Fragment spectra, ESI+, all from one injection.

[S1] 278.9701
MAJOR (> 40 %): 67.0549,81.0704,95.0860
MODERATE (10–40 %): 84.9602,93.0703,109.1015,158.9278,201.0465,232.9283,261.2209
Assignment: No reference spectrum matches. No confident formula. Neutral losses: C2H6O to 232.9283. Low-mass fragments fit 67.0549 C5H7+. The spectrum may be mixed. Eluted at 435 s. Energy setting: 40.

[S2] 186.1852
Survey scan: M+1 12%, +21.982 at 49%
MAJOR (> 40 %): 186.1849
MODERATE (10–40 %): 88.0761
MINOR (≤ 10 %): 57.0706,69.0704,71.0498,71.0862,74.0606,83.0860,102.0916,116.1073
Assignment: Likely undecanamide, CCCCCCCCCCC(N)=O or a close isomer (C11H23NO, [M+H]+). Class: Fatty Acyls. Confidence 0.73. Eluted at 439 s. Energy setting: 40.
Annotated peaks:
- 186.1849 C11H24NO+ (precursor)
- 116.1073 C6H14NO+ (loss of C5H10)
- 102.0916 C5H12NO+ (loss of C6H12)
- 88.0761 C4H10NO+ (loss of C7H14)
- 83.0860 C6H11+
- 74.0606 C3H8NO+
- 71.0862 C5H11+
- 71.0498 C4H7O+
- 69.0704 C5H9+
- 57.0706 C4H9+
Possible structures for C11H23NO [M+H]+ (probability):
- undecanamide, CCCCCCCCCCC(N)=O, p=0.73
- none of these, p=0.27

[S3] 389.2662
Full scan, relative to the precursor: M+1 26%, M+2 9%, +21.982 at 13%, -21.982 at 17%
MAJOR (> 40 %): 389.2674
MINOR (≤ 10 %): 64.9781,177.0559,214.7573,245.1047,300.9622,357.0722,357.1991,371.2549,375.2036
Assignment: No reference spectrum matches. No confident formula. Eluted at 434 s. Energy setting: 40.

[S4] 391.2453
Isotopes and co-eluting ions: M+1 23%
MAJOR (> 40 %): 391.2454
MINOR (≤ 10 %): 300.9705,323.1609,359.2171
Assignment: Tentative composition C21H36NaO5+. This scan alone may not settle the call. Eluted at 434 s. Energy setting: 40.

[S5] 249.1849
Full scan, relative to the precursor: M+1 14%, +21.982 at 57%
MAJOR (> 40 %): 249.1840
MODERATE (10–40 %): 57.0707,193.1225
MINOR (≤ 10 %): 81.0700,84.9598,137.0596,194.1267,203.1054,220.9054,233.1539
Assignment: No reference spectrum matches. Ranked ion formulas (unconfirmed): C16H25O2+, score 0.78. Under C16H25O2+: fragment formulas: 233.1539 C15H21O2+, 193.1225 C12H17O2+, 137.0596 C8H9O2+, 81.0700 C6H9+, 57.0707 C4H9+. Neutral losses: C4H8 to 193.1225. Eluted at 436 s. Energy setting: 40.

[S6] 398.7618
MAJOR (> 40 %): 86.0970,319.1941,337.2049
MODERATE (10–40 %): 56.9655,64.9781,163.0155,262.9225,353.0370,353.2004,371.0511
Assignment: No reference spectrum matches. No confident formula. Low-mass fragments fit 86.0970 C5H12N+. The spectrum may be mixed. Eluted at 434 s. Energy setting: 40.

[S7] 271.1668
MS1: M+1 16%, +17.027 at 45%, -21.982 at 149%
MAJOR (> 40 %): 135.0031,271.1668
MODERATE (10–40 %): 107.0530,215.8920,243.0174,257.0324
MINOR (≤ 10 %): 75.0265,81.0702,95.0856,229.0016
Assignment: Ion formula C16H24NaO2+; adduct and structure open. Another ion of the same compound would help confirm this. Eluted at 436 s. Energy setting: 40.

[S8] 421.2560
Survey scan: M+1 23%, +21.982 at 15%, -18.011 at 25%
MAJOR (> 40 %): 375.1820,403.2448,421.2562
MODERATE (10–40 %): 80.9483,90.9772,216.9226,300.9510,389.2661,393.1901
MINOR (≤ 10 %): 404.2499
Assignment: Tentative composition C22H38NaO6+. Another ion of the same compound would help confirm this. Eluted at 436 s. Energy setting: 40.

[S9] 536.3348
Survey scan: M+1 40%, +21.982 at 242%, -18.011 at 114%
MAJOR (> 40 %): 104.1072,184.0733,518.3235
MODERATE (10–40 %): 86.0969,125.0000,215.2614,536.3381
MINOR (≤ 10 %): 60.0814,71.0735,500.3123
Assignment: Tentatively the lipid LPC 18:2;O (C26H50NO8P, [M+H]+). Confidence 0.93. Eluted at 436 s. Energy setting: 40.
Annotated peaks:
- 536.3381 C26H51NO8P+ (precursor)
- 518.3235 C26H49NO7P+ (loss of H2O)
- 184.0733 C5H15NO4P+
- 125.0000 C2H6O4P+
- 104.1072 C5H14NO+
- 86.0969 C5H12N+
- 60.0814 C3H10N+

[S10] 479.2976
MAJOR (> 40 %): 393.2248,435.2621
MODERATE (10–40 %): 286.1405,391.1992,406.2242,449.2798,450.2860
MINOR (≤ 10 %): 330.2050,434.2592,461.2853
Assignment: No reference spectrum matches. No confident formula. The spectrum may be mixed. Eluted at 437 s. Energy setting: 40.

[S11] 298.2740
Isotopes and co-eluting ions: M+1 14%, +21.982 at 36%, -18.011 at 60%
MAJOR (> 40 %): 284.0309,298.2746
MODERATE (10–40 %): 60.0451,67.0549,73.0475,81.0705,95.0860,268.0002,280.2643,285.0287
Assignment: Ion formula C18H36NO2+; adduct and structure open. Confidence 0.99. Eluted at 435 s. Energy setting: 40.
Annotated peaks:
- 298.2746 C18H36NO2+ (precursor)
- 280.2643 C18H34NO+ (loss of H2O)
- 95.0860 C7H11+
- 81.0705 C6H9+
- 67.0549 C5H7+
- 60.0451 C2H6NO+

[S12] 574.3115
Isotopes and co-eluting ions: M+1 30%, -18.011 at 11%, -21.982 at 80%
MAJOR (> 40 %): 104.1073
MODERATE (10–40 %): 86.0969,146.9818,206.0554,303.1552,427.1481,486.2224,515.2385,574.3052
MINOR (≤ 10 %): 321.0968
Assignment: Tentatively the lipid LPC 18:2;O2 (C26H50NO9P, [M+Na]+). Confidence 0.56. Eluted at 436 s. Energy setting: 40.
Annotated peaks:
- 515.2385 C23H41NaO9P+ (loss of C3H9N)
- 486.2224 C21H38NNaO8P+ (loss of C5H12O)
- 206.0554 C5H14NNaO4P+
- 146.9818 C2H5NaO4P+
- 104.1073 C5H14NO+
- 86.0969 C5H12N+

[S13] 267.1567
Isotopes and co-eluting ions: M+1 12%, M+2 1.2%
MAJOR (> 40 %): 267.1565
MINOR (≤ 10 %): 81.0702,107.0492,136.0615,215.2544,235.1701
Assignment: Tentative composition C13H24NaO4+. Another ion of the same compound would help confirm this. Eluted at 436 s. Energy setting: 40.

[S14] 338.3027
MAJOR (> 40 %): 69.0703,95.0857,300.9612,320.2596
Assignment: Ion formula C19H41NNaO2+; adduct and structure open. Another ion of the same compound would help confirm this. The spectrum may be mixed. Eluted at 438 s. Energy setting: 40.

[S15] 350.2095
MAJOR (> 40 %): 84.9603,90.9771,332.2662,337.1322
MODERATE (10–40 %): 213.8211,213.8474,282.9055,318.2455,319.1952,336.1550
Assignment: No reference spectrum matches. No confident formula. The spectrum may be mixed. Eluted at 436 s. Energy setting: 40.

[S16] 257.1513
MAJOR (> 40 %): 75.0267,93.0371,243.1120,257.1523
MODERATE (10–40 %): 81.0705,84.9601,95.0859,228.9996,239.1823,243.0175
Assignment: Ion formula C15H22NaO2+; adduct and structure open. Another ion of the same compound would help confirm this. The spectrum may be mixed. Eluted at 433 s. Energy setting: 40.

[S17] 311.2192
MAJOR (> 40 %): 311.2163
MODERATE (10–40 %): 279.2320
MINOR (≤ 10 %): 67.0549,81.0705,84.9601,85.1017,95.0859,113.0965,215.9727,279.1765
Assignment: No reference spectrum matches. No confident formula. Low-mass fragments fit 113.0965 C7H13O+, 95.0859 C7H11+, 85.1017 C6H13+, 81.0705 C6H9+, 67.0549 C5H7+. The spectrum may be mixed. Eluted at 433 s. Energy setting: 40.

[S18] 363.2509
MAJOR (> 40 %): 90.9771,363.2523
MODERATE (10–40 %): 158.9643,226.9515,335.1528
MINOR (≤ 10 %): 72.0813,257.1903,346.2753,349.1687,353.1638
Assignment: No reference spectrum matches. No confident formula. Low-mass fragments fit 72.0813 C4H10N+. The spectrum may be mixed. Eluted at 434 s. Energy setting: 40.

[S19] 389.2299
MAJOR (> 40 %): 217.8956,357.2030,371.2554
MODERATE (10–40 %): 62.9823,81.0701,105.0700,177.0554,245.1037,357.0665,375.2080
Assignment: Tentative composition C21H34NaO5+. The call may need more than this one scan. The spectrum may be mixed. Eluted at 434 s. Energy setting: 40.

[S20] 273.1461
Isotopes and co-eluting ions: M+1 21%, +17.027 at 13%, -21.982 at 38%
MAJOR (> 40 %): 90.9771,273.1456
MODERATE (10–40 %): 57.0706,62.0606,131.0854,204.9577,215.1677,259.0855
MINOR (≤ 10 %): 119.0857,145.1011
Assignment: Tentative composition C15H22NaO3+. The call may need more than this one scan. Eluted at 437 s. Energy setting: 40.

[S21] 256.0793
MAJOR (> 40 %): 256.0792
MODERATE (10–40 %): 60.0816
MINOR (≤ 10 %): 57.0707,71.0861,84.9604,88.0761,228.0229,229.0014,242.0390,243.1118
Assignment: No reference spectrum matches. No confident formula. Low-mass fragments fit 88.0761 C4H10NO+, 71.0861 C5H11+, 60.0816 C3H10N+, 57.0707 C4H9+. The spectrum may be mixed. Eluted at 435 s. Energy setting: 40.

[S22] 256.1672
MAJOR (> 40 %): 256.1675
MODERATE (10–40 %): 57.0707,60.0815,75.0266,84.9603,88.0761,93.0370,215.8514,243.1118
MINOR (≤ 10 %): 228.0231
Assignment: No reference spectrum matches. No confident formula. Low-mass fragments fit 88.0761 C4H10NO+, 60.0815 C3H10N+, 57.0707 C4H9+. The spectrum may be mixed. Eluted at 435 s. Energy setting: 40.

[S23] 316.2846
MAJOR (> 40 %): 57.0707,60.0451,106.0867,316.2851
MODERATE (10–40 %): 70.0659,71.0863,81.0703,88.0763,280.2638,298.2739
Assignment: Ion C18H38NO3+, likely [M+H]+ of C18H37NO3; structure open. Confidence 0.84. The spectrum may be mixed. Eluted at 434 s. Energy setting: 40.
Annotated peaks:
- 316.2851 C18H38NO3+ (precursor)
- 298.2739 C18H36NO2+ (loss of H2O)
- 280.2638 C18H34NO+ (loss of 2 H2O)
- 106.0867 C4H12NO2+
- 88.0763 C4H10NO+
- 81.0703 C6H9+
- 71.0863 C5H11+
- 70.0659 C4H8N+
- 60.0451 C2H6NO+
- 57.0707 C4H9+
Possible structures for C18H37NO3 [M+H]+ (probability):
- 2-(hydroxymethyl)-5-tridecylpyrrolidine-3,4-diol, CCCCCCCCCCCCCC1NC(CO)C(O)C1O, p=0.10
- none of these, p=0.90

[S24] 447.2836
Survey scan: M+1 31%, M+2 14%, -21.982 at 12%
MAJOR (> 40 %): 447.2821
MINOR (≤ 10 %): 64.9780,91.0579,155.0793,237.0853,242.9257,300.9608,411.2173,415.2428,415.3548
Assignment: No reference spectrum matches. No confident formula. Eluted at 435 s. Energy setting: 40.

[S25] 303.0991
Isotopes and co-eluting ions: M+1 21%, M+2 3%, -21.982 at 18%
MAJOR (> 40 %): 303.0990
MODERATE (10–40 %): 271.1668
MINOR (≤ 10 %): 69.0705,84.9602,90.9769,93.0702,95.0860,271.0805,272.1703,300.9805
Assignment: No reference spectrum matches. No confident formula. Low-mass fragments fit 95.0860 C7H11+, 93.0702 C7H9+, 69.0705 C5H9+. Eluted at 439 s. Energy setting: 40.

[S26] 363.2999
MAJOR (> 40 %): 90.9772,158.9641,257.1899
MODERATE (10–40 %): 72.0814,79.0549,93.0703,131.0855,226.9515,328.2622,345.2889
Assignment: Tentative composition C22H39N2O2+. Another ion of the same compound would help confirm this. The spectrum may be mixed. Eluted at 438 s. Energy setting: 40.

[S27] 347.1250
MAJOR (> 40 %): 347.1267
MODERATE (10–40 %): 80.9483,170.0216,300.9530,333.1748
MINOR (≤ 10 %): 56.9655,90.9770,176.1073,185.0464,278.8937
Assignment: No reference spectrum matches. No confident formula. The spectrum may be mixed. Eluted at 438 s. Energy setting: 40.

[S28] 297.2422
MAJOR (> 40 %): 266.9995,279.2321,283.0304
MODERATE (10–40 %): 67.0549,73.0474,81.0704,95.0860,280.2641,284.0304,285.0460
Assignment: Ion formula C18H33O3+; adduct and structure open. The spectrum may be mixed. Eluted at 437 s. Energy setting: 40.

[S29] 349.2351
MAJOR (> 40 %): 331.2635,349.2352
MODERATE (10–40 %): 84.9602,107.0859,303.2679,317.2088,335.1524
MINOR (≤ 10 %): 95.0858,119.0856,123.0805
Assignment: Tentative composition C19H34NaO4+. The spectrum may be mixed. Eluted at 436 s. Energy setting: 40.

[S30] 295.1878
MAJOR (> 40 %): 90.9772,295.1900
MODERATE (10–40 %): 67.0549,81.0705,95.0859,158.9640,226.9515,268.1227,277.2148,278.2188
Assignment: Tentative composition C15H28NaO4+. Another ion of the same compound would help confirm this. The spectrum may be mixed. Eluted at 439 s. Energy setting: 40.

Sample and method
Organism or sample type: Triticum aestivum
MS platform: Thermo Q Exactive HF-X Orbitrap
Sample metadata: strain: Zhoumai 22; extract: 80% methanol; material: grain; method: positive polarity, C18; cultivar: ZM22; chromatography: Reversed phase; Thermo Hypersil GOLD C18 (100 x 2.1mm, 1.9um)
Data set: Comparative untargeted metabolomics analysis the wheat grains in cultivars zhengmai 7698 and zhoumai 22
